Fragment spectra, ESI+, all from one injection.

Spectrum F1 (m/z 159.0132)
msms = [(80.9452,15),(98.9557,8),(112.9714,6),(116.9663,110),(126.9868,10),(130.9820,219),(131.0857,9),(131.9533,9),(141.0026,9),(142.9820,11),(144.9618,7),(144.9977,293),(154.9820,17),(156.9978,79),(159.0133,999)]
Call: Likely inorganic or metal-containing ion. This scan alone may not settle the call. Retention time: 1.5 min.

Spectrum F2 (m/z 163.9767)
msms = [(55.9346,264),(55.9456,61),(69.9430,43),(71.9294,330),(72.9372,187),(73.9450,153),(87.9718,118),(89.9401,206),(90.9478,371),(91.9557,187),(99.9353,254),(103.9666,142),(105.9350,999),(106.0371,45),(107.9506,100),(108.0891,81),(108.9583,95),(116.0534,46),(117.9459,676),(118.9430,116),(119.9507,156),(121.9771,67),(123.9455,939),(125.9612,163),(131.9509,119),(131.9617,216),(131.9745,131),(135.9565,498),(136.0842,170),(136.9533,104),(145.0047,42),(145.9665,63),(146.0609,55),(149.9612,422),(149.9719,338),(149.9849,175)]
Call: Likely inorganic or metal-containing ion. Retention time: 1.5 min.

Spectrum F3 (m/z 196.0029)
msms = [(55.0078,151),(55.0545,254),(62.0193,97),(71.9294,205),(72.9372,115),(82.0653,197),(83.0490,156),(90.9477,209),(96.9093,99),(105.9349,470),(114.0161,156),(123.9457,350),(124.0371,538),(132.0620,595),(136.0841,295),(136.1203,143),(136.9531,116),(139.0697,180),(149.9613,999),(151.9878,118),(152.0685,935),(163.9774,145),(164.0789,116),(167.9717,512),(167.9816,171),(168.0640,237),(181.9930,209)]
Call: Reads as iron adduct ion (FeC4H12O5+). This scan alone may not settle the call. Retention time: 1.5 min.

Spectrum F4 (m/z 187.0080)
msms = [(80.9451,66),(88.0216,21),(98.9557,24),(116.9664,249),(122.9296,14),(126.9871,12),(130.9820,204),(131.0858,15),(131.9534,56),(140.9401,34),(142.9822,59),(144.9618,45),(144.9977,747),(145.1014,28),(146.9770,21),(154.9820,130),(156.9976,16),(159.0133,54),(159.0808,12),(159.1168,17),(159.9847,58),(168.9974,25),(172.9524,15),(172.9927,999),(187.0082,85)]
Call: Precursor loses CH4O to 154.9820, C2H2O to 144.9977. Retention time: 1.6 min.

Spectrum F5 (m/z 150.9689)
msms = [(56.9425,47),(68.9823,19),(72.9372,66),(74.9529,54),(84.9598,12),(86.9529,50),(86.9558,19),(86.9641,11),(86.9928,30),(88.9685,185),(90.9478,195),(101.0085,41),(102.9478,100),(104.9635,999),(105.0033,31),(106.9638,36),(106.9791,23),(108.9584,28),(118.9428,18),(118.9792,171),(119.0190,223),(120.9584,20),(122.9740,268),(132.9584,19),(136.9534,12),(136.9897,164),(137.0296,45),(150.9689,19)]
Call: Likely inorganic or metal-containing ion. Retention time: 1.7 min.

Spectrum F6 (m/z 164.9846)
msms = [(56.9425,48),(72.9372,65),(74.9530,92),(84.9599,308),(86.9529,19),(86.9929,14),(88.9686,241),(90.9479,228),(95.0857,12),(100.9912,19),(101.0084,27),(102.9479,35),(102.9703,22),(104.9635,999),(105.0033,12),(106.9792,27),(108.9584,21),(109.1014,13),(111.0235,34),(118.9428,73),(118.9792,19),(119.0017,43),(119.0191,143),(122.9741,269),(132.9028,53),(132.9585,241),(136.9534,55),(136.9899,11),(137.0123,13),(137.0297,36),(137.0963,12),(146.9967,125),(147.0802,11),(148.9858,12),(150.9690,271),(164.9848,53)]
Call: Likely inorganic or metal-containing ion. Retention time: 1.7 min.

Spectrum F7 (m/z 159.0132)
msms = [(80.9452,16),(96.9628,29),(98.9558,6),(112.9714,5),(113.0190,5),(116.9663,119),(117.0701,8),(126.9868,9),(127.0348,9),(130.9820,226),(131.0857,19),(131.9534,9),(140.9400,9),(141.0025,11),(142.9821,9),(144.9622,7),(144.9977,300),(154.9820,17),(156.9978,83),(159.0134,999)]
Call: Precursor loses C2H4 to 130.9820, C3H6 to 116.9663. Retention time: 1.7 min.

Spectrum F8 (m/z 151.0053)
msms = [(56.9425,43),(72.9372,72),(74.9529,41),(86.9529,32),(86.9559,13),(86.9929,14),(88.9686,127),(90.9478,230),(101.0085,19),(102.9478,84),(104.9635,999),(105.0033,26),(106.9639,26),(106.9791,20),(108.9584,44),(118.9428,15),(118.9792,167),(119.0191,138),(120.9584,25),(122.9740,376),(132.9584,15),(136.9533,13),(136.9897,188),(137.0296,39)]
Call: Likely inorganic or metal-containing ion. Retention time: 1.7 min.

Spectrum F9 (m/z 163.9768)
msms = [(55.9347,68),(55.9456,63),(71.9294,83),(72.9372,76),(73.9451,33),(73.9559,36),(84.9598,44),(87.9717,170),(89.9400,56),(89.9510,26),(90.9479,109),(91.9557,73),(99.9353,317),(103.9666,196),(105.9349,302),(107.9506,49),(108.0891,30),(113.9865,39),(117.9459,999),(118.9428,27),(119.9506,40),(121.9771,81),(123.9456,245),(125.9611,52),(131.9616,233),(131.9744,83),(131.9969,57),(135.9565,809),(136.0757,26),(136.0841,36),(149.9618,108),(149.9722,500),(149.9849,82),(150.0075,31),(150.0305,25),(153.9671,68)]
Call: Likely inorganic or metal-containing ion. Retention time: 1.7 min.

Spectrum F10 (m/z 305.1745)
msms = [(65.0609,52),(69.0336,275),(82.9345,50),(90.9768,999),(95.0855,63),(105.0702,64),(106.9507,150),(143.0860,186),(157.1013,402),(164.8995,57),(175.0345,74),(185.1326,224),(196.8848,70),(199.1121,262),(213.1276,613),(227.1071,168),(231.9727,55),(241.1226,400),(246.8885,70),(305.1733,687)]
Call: Tentative composition C18H25O4+. Retention time: 1.7 min.
Annotated peaks: m/z 305.1733 precursor; m/z 241.1226 C16H17O2+; m/z 227.1071 C15H15O2+; m/z 213.1276 C15H17O+; m/z 199.1121 C14H15O+; m/z 185.1326 C14H17+; m/z 157.1013 C12H13+; m/z 143.0860 C11H11+; m/z 105.0702 C8H9+; m/z 95.0855 C7H11+; m/z 69.0336 C4H5O+

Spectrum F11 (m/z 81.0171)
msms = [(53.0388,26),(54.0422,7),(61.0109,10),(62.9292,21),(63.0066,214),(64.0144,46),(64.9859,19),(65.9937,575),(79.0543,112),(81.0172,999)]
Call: Precursor loses H2O to 63.0066. Retention time: 1.7 min.

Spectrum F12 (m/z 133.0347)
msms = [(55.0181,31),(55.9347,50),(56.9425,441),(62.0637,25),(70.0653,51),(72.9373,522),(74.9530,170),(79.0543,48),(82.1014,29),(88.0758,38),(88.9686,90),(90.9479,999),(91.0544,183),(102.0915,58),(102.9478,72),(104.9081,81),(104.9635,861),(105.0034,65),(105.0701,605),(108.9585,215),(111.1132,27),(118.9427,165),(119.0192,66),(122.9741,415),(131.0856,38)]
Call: Reads as magnesium adduct ion (MgC3H9O4+). This scan alone may not settle the call. Retention time: 1.7 min.

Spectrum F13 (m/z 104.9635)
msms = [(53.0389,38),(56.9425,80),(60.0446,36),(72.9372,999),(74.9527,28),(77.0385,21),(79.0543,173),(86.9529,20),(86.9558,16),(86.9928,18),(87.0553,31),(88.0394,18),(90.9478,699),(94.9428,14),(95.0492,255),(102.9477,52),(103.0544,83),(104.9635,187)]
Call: Reads as iron adduct ion (FeCH5O2+). Retention time: 1.7 min.

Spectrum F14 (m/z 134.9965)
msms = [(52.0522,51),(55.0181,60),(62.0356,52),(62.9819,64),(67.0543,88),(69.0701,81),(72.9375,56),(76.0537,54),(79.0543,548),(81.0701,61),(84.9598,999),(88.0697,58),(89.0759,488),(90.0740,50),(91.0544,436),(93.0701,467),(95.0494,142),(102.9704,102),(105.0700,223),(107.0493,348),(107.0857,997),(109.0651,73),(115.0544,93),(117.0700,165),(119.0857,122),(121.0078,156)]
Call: Likely inorganic or metal-containing ion. This scan alone may not settle the call. Retention time: 1.8 min.

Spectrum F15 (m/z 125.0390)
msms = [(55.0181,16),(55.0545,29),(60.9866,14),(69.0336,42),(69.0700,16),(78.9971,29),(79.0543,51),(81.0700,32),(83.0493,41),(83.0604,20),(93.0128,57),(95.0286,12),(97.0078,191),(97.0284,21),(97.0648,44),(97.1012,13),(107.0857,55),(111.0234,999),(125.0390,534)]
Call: Reads as aluminium adduct ion (AlC2H10O4+). Retention time: 1.8 min.

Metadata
Acquired on: Q Exactive HF
Study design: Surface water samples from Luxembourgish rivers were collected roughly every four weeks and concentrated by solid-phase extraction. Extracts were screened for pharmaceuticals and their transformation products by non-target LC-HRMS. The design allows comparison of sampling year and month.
Setting: river, Luxembourg monitoring
Material: river surface water
Extract: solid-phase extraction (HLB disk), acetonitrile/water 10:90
Method: LC-HRMS Q Exactive HF, positive mode
Title: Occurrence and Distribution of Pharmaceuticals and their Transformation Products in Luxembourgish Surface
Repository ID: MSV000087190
